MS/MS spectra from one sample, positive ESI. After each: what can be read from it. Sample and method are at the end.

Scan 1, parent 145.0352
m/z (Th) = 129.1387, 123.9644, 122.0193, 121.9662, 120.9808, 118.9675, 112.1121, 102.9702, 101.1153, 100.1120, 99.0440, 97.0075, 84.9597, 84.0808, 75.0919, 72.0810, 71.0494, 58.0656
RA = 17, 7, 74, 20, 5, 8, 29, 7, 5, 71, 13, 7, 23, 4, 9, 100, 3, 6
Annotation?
Formula: undetermined. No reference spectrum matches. tR 0.2 min.

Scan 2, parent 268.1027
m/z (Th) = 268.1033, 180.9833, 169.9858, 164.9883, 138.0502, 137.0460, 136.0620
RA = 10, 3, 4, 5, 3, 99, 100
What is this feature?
Fragments: 137.0460 C5H5N4O+, 136.0620 C5H6N5+. [M+H]+ of C10H13N5O4; best candidate, uncertain: Adenosine, Nc1ncnc2c1ncn2C1OC(CO)C(O)C1O. tR 0.4 min.
Ranked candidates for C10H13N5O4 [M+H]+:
60% Adenosine, Nc1ncnc2c1ncn2C1OC(CO)C(O)C1O
40% not listed

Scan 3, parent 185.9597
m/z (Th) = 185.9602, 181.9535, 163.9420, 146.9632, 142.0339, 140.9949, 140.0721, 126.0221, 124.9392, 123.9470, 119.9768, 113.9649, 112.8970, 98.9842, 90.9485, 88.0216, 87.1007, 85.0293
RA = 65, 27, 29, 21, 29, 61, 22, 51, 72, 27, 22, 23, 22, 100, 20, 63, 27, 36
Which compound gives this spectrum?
Likely inorganic or metal-containing ion. tR 0.7 min.

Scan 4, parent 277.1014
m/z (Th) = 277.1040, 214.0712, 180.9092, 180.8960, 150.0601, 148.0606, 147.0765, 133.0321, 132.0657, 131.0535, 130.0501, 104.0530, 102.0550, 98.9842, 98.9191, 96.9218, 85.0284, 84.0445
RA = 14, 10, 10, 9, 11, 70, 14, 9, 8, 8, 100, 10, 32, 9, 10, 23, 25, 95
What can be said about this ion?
Fragments: 130.0501 C5H8NO3+, 84.0445 C4H6NO+. [M+H]+ of C10H16N2O7; best candidate, uncertain: .gamma.-Glutamyl-L-glutamic Acid, NC(CCC(=O)NC(CCC(=O)O)C(=O)O)C(=O)O. tR 0.7 min.
Ranked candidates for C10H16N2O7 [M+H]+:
65% .gamma.-Glutamyl-L-glutamic Acid, NC(CCC(=O)NC(CCC(=O)O)C(=O)O)C(=O)O
10% Glu-glu, NC(CCC(=O)O)C(=O)NC(CCC(=O)O)C(=O)O
25% not listed

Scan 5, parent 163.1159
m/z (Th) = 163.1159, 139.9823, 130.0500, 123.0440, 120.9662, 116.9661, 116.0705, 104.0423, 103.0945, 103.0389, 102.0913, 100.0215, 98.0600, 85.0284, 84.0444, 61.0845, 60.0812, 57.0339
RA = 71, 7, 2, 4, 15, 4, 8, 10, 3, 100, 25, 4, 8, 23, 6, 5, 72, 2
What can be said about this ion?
The ion is C7H16NO3+. The selected precursor is its M+1 isotope peak. tR 0.8 min.

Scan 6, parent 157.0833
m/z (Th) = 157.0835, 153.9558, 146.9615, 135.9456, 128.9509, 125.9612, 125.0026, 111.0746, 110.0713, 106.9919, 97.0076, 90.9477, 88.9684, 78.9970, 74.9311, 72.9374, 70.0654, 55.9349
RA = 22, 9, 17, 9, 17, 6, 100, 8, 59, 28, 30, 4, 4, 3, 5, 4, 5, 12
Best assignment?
The ion is C6H14NaO3+. This ion alone may not settle the call. Much of the strong signal is not assigned to this ion. tR 0.9 min.

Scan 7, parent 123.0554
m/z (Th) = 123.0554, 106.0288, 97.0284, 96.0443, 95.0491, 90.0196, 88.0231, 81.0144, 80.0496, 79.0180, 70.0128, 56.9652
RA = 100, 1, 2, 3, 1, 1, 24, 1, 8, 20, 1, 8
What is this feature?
Mass differences fit HCN to 96.0443, HNCO to 80.0496. Fragment formulas: 96.0443 C5H6NO+, 80.0496 C5H6N+, 79.0180 C5H3O+. Likely formula C6H6N2O ([M+H]+, ion C6H7N2O+). tR 1.4 min.

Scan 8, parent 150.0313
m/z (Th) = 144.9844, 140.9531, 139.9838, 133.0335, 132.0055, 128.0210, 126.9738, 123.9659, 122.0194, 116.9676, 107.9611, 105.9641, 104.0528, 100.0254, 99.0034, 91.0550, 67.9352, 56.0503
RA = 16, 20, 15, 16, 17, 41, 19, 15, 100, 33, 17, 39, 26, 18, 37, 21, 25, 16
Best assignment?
Low-mass fragments fit 56.0503 C3H6N+. Formula: undetermined. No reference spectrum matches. tR 1.5 min.

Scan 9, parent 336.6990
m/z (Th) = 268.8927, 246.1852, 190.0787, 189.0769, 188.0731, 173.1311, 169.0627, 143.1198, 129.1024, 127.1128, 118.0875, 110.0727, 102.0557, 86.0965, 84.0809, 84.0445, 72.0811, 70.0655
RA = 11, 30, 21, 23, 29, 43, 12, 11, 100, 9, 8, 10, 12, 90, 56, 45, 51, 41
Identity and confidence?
Low-mass fragments fit 86.0965 C5H12N+, 84.0809 C5H10N+, 84.0445 C4H6NO+, 72.0811 C4H10N+, 70.0655 C4H8N+. Commonly read as 86.0965 (leucine or isoleucine immonium), 84.0809 (lysine or pipecolate immonium), 84.0445 (glutamate or glutamine fragment), though other structures fit. Formula: undetermined. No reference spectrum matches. tR 1.9 min.

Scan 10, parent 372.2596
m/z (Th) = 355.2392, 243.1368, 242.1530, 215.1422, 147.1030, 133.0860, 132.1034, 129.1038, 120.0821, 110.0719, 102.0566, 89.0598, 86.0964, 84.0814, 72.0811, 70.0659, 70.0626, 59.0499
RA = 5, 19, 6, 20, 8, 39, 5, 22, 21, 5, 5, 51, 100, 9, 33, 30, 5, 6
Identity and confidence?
The ion is C16H38NO8+. Likely class: Organooxygen compounds. A better scan would help confirm this. tR 2.4 min.

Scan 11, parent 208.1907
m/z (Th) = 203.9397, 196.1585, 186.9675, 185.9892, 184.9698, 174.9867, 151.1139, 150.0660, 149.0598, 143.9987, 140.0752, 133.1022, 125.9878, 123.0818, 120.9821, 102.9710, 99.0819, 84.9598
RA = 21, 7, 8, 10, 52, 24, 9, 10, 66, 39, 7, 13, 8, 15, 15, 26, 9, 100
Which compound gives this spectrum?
Tentative composition C10H26NO3+. The call may need more than this one scan. Much of the strong signal is not assigned to this ion. tR 2.6 min.

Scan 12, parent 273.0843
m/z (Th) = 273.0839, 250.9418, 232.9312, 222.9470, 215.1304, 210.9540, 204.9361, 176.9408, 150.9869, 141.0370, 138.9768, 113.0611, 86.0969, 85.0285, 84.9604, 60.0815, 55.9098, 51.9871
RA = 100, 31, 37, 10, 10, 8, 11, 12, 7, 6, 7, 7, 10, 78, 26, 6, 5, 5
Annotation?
The ion is C12H14N2NaO4+. This ion alone may not settle the call. tR 2.7 min.

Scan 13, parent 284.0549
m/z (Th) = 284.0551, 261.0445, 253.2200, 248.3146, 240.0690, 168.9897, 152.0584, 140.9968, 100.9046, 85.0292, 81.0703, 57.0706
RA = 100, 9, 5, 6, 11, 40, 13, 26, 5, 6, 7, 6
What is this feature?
Tentative composition C10H15NNaO5S+. This ion alone may not settle the call. tR 2.8 min.

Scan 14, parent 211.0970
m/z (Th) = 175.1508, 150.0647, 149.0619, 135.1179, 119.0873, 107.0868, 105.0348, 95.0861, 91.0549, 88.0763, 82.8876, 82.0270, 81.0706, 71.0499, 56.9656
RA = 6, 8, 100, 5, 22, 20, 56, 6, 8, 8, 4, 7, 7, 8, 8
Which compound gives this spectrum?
The ion is C11H15O4+. A better scan would help confirm this. Much of the strong signal is not assigned to this ion. tR 3.0 min.

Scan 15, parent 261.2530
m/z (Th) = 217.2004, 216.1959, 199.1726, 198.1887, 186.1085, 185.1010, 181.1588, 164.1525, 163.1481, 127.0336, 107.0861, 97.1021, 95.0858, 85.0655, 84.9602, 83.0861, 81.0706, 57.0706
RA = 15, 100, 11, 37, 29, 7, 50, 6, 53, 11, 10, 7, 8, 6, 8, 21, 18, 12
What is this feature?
Mass differences fit C2H7N to 216.1959. Low-mass fragments fit 57.0706 C4H9+. Ranked ion formulas (unconfirmed): C14H33N2O2+ 0.09. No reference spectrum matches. tR 3.5 min.

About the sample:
Organism: Mus musculus
Mass spectrometer: Q-Exactive
Preparation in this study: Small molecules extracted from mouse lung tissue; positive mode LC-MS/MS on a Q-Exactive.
Sample: material: lung tissue; method: positive mode LC-MS/MS, Q-Exactive; latitude and longitude as deposited: 32.84 N, 117.26 W; treatment: air control; genotype: LDLR knockout; time: 4 weeks; medium: high-fat diet; setting: On counter
Data set: Mouse Lung Tissue Extract
